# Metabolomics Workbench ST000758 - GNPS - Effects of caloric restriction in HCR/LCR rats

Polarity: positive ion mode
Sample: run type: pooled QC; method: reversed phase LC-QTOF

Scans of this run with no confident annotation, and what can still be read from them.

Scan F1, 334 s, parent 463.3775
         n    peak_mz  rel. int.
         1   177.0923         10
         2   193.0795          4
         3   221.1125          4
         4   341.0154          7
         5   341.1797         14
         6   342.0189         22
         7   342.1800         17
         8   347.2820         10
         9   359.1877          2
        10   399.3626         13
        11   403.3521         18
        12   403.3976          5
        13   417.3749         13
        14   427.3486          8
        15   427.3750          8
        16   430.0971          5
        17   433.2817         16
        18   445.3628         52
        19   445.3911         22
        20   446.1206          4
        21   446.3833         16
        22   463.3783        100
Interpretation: Tentative composition C29H51O4+.

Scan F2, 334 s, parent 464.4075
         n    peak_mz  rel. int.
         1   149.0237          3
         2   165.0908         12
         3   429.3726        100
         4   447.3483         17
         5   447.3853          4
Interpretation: Likely formula C29H50O3 ([M+NH4]+, ion C29H54NO3+). Class: Prenol lipids. Confidence 0.86.
Possible structures for C29H50O3 [M+NH4]+ (probability): 0.30 Tocopherylquinone, CC1=C(C)C(=O)C(CCC(C)(O)CCCC(C)CCCC(C)CCCC(C)C)=C(C)C1=O; 0.17 Cc1c(C)c2c(c(C)c1O)CCC(C)(CCCC(C)CCCC(C)CCCC(C)(C)O)O2; 0.16 Cc1c(O)c(C)c2c(c1CO)OC(C)(CCCC(C)CCCC(C)CCCC(C)C)CC2; 0.08 CCCCCCCCCCCCCCCCC(C)(O)CCC1=C(C)C(=O)C(C)=C(C)C1=O; 0.29 not listed
Peak assignments: 447.3853: C29H51O3+; 429.3726: C29H49O2+; 165.0908: C10H13O2+

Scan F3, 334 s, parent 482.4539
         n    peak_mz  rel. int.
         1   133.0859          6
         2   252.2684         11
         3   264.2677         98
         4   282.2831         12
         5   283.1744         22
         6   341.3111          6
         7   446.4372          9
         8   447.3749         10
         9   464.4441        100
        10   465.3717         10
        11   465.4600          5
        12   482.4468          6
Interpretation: Tentatively the lipid Cer 30:1;O2 (C30H59NO3, [M+H]+). Confidence 0.63.
Peak assignments: 464.4441: C30H58NO2+; 446.4372: C30H56NO+; 264.2677: C18H34N+; 252.2684: C17H34N+

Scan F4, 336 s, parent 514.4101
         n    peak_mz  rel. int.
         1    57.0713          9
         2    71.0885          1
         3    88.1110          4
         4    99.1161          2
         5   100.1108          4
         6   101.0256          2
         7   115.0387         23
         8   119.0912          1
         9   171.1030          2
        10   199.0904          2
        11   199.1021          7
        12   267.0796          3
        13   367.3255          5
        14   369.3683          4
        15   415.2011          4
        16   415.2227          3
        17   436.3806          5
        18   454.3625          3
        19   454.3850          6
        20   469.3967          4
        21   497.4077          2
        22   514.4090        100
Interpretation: Fragments with one fitting formula: 115.0387 C5H7O3+, 99.1161 C7H15+. Formula: undetermined. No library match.

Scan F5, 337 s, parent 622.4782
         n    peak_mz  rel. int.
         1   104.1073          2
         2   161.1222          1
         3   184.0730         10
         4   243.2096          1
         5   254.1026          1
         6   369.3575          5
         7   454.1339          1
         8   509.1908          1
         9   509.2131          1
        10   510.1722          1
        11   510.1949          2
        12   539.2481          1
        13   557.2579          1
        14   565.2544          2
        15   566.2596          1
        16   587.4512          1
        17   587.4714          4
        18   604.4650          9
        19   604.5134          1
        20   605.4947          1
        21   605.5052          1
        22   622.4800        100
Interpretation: Likely formula C33H68NO7P ([M+H]+, ion C33H69NO7P+).

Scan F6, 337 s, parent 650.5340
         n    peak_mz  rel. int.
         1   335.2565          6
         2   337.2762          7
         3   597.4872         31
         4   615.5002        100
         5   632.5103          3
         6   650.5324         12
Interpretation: Likely formula C39H68O6 ([M+NH4]+, ion C39H72NO6+). Class: Glycerolipids. Confidence 0.88.
Peak assignments: 650.5324: C39H72NO6+ (precursor); 615.5002: C39H67O5+; 597.4872: C39H65O4+; 335.2565: C21H35O3+

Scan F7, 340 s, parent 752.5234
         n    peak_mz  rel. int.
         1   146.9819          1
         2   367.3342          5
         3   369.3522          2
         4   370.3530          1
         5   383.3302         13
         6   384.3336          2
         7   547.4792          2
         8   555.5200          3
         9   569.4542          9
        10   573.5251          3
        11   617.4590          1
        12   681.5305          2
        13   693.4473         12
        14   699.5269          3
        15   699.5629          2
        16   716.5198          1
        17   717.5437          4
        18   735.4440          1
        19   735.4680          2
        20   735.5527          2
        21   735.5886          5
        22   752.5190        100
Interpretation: Tentative composition C40H76NNaO8P+. Class: Glycerophospholipids. Confidence 0.62.
Peak assignments: 752.5190: C40H76NNaO8P+ (precursor); 693.4473: C37H67NaO8P+; 369.3522: C27H45+; 146.9819: C2H5NaO4P+

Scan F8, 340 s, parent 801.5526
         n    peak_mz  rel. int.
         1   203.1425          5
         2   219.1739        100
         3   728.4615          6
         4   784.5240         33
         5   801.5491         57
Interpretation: Tentatively Irganox 3114, CC(C)(C)c1cc(Cn2c(=O)n(Cc3cc(C(C)(C)C)c(O)c(C(C)(C)C)c3)c(=O)n(Cc3cc(C(C)(C)C)c(O)c(C(C)(C)C)c3)c2=O)cc(C(C)(C)C)c1O (C48H69N3O6, [M+NH4]+). Class: Benzene and substituted derivatives. Confidence 0.66.
Possible structures for C48H69N3O6 [M+NH4]+ (probability): 0.66 Irganox 3114, CC(C)(C)c1cc(Cn2c(=O)n(Cc3cc(C(C)(C)C)c(O)c(C(C)(C)C)c3)c(=O)n(Cc3cc(C(C)(C)C)c(O)c(C(C)(C)C)c3)c2=O)cc(C(C)(C)C)c1O; 0.34 not listed
Peak assignments: 801.5491: C48H73N4O6+ (precursor); 784.5240: C48H70N3O6+; 728.4615: C44H62N3O6+; 219.1739: C15H23O+; 203.1425: C14H19O+

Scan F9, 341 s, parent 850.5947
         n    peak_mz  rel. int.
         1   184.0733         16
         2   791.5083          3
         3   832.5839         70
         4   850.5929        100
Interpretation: Probably PC 40:6;O, C48H84NO9P, as [M+H]+. Confidence 0.86.
Peak assignments: 850.5929: C48H85NO9P+ (precursor); 832.5839: C48H83NO8P+; 184.0733: C5H15NO4P+

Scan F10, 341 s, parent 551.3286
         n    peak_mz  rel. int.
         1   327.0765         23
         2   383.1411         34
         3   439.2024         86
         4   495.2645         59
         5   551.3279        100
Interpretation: Tentatively bis(2,4-ditert-butylphenyl) phenyl phosphate, CC(C)(C)c1ccc(OP(=O)(Oc2ccccc2)Oc2ccc(C(C)(C)C)cc2C(C)(C)C)c(C(C)(C)C)c1 (C34H47O4P, [M+H]+). Class: Organic phosphoric acids and derivatives. Confidence 0.55.
Possible structures for C34H47O4P [M+H]+ (probability): 0.55 bis(2,4-ditert-butylphenyl) phenyl phosphate, CC(C)(C)c1ccc(OP(=O)(Oc2ccccc2)Oc2ccc(C(C)(C)C)cc2C(C)(C)C)c(C(C)(C)C)c1; 0.45 not listed
Peak assignments: 551.3279: C34H48O4P+ (precursor); 495.2645: C30H40O4P+; 439.2024: C26H32O4P+; 383.1411: C22H24O4P+; 327.0765: C18H16O4P+

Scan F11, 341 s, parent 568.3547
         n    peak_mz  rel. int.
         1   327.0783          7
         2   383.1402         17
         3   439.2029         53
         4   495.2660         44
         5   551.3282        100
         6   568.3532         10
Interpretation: Likely formula C34H47O4P ([M+NH4]+, ion C34H51NO4P+). Confidence 0.90.
Possible structures for C34H47O4P [M+NH4]+ (probability): 0.22 bis(2,4-ditert-butylphenyl) phenyl phosphate, CC(C)(C)c1ccc(OP(=O)(Oc2ccccc2)Oc2ccc(C(C)(C)C)cc2C(C)(C)C)c(C(C)(C)C)c1; 0.12 CC(C)(C)c1ccc(OP(=O)(Oc2ccc(C(C)(C)C)cc2)Oc2ccc(C(C)(C)C)cc2C(C)(C)C)cc1 (in silico); 0.66 not listed
Peak assignments: 568.3532: C34H51NO4P+ (precursor); 551.3282: C34H48O4P+; 495.2660: C30H40O4P+; 439.2029: C26H32O4P+; 383.1402: C22H24O4P+; 327.0783: C18H16O4P+

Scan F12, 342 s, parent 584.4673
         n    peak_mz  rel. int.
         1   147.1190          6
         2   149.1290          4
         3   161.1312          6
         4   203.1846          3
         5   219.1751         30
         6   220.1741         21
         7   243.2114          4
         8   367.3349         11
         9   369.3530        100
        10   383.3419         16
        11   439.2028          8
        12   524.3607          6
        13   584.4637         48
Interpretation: Likely formula C37H58O4 ([M+NH4]+, ion C37H62NO4+). Class: Steroids and steroid derivatives. A better scan would help confirm this. Confidence 0.81.
Possible structures for C37H58O4 [M+NH4]+ (probability): 0.15 CC(C)CCCC(C)C1CCC2C3CC=C4CC(OC(=O)C56CCC(C)(C(=O)O5)C6(C)C)CCC4(C)C3CCC12C (in silico); 0.03 CCCCCCCCC1CCC2C3CC=C4CC(OC(=O)C56CCC(C)(C(=O)O5)C6(C)C)CCC4(C)C3CCC12C (in silico); 0.82 not listed
Peak assignments: 584.4637: C37H62NO4+ (precursor); 369.3530: C27H45+; 367.3349: C27H43+; 219.1751: C15H23O+

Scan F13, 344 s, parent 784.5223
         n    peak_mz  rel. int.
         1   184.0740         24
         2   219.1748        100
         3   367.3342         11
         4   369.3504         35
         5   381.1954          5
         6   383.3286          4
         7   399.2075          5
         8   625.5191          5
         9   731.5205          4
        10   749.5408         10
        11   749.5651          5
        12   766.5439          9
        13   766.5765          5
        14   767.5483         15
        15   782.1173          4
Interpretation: Tentatively Irganox 3114, CC(C)(C)c1cc(Cn2c(=O)n(Cc3cc(C(C)(C)C)c(O)c(C(C)(C)C)c3)c(=O)n(Cc3cc(C(C)(C)C)c(O)c(C(C)(C)C)c3)c2=O)cc(C(C)(C)C)c1O (C48H69N3O6, [M+H]+). A better scan would help confirm this. Confidence 0.56.
Possible structures for C48H69N3O6 [M+H]+ (probability): 0.56 Irganox 3114, CC(C)(C)c1cc(Cn2c(=O)n(Cc3cc(C(C)(C)C)c(O)c(C(C)(C)C)c3)c(=O)n(Cc3cc(C(C)(C)C)c(O)c(C(C)(C)C)c3)c2=O)cc(C(C)(C)C)c1O; 0.44 not listed
Peak assignments: 399.2075: C26H27N2O2+; 381.1954: C26H25N2O+; 369.3504: C27H45+; 219.1748: C15H23O+; 184.0740: C9H12O4+•

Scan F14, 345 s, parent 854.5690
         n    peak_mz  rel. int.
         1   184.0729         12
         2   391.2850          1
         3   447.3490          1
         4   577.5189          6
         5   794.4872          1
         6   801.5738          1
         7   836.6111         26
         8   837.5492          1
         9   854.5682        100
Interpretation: Tentative composition C50H81NO8P+.

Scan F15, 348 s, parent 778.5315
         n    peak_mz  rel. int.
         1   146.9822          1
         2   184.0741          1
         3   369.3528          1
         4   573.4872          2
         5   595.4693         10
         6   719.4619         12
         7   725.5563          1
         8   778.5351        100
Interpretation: Tentative composition C42H78NNaO8P+. Confidence 0.51.
Peak assignments: 778.5351: C42H78NNaO8P+ (precursor); 719.4619: C39H69NaO8P+; 369.3528: C27H45+; 146.9822: C2H5NaO4P+
